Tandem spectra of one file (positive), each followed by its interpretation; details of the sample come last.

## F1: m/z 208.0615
162.054 999 C9H8NO2+
208.060 675 precursor
143.998 176
163.052 151
84.961 76
149.088 76
184.101 76
125.960 73
166.099 70
206.034 67
Assignment: Composition C10H10NO4+; not identified further. A better scan would help confirm this. (p = 0.93). It comes off at 1.4 min.

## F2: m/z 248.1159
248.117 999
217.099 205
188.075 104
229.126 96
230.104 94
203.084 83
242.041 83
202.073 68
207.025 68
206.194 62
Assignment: Precursor loses H2O to 230.104, C2H6O to 202.073. It comes off at 1.0 min.

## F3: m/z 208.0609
162.055 999 C9H8NO2+
208.061 935 precursor
163.060 116
184.969 55
144.046 45 C9H6NO+
116.050 44 C8H6N+
Assignment: Likely formula C10H9NO4 ([M+H]+, ion C10H10NO4+). (p = 0.87). It comes off at 1.5 min.

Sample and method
Source: Homo sapiens
Acquired on: impact
Sample: method: C18 reverse phase, ESI positive, Maxis Impact HD; material: feces; clinical group: healthy; time: day 0; extract: ethanol-water (9:1)
Project: Malawi Legume Study
MassIVE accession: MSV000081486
